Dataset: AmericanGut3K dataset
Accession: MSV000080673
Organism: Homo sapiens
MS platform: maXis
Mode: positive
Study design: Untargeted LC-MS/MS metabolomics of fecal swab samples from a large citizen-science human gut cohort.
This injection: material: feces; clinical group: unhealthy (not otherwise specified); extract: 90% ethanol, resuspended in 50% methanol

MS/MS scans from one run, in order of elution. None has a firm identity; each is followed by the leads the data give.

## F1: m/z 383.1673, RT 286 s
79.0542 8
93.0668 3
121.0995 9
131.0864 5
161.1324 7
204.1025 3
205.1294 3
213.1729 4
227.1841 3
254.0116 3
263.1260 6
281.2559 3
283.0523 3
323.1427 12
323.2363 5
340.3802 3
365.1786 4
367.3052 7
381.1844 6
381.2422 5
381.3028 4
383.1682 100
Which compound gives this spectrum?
Tentative composition C17H28NaO8+.

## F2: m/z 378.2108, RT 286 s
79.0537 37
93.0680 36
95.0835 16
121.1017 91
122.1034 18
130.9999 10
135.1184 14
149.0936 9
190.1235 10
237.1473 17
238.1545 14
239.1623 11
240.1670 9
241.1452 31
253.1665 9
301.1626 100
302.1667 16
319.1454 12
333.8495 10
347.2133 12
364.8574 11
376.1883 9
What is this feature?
The ion is C17H32NO8+. Class: Carboxylic acids and derivatives. A better scan would help confirm this. (p = 0.96).
Peak assignments: 79.0537: C6H7+ | 121.1017: C9H13+ | 237.1473: C14H21O3+ (C3H11NO5 lost) | 238.1545: C14H22O3+• | 239.1623: C14H23O3+ (C3H9NO5 lost) | 241.1452: C16H19NO+• | 301.1626: C15H25O6+ (C2H7NO2 lost)

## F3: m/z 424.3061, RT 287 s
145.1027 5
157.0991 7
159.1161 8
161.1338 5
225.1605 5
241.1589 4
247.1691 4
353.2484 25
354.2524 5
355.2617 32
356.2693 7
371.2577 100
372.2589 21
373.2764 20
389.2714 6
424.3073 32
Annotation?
[M+NH4]+ of C24H38O5; probably 3-Dehydrocholic acid, CC(CCC(=O)O)C1CCC2C3C(O)CC4CC(=O)CCC4(C)C3CC(O)C12C or a near isomer. Class: Steroids and steroid derivatives. (p = 0.80).
Peak assignments: 159.1161: C12H15+ | 247.1691: C16H23O2+ (C8H19NO3 lost) | 353.2484: C24H33O2+ (H9NO3 lost) | 371.2577: C24H35O3+ (2 H2O + NH3 lost) | 424.3073: C24H42NO5+ (precursor)
Structure candidates for C24H38O5 [M+NH4]+, most likely first: 3-Dehydrocholic acid, CC(CCC(=O)O)C1CCC2C3C(O)CC4CC(=O)CCC4(C)C3CC(O)C12C, p=36% | not listed, p=64%

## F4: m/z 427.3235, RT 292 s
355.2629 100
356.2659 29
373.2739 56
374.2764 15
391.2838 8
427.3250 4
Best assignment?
Tentatively cholic acid, CC(CCC(=O)O)C1CCC2C3C(O)CC4CC(O)CCC4(C)C3CC(O)C12C or a related isomer (C24H40O5, [M+NH4]+). Class: Steroids and steroid derivatives. What was isolated is the M+1 isotope of that ion. (p = 0.70)

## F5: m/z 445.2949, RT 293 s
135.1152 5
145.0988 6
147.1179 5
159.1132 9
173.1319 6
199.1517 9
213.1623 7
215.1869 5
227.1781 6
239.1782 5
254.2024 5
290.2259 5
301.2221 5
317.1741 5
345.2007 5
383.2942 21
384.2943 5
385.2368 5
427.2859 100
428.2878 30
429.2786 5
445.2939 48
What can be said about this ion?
Tentative composition C27H41O5+.

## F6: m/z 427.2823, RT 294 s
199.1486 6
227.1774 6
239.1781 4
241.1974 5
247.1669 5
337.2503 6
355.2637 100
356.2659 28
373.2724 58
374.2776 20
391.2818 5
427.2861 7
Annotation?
Tentative formulas, best first: C25H40NaO4+ (score 0.10, explains 78%).

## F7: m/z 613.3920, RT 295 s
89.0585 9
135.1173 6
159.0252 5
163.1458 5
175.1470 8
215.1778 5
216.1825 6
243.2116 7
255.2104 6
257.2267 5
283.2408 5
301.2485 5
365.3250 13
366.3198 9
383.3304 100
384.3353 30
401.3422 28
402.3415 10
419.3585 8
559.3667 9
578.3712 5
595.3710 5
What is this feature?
The ion is C33H57O10+. Class: Steroids and steroid derivatives. A better scan would help confirm this. (p = 0.96).
Peak assignments: 89.0585: C4H9O2+ | 135.1173: C10H15+ | 175.1470: C13H19+ | 215.1778: C16H23+ | 255.2104: C19H27+ | 257.2267: C19H29+ | 283.2408: C21H31+ | 383.3304: C27H43O+ | 401.3422: C27H45O2+

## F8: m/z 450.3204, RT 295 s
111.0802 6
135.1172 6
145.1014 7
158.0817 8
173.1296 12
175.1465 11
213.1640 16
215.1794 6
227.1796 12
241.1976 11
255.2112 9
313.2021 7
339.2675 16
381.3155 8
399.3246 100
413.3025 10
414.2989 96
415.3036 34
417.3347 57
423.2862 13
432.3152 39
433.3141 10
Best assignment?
The ion is C26H44NO5+. A better scan would help confirm this. Some main peaks are unassigned, so the spectrum may be mixed.
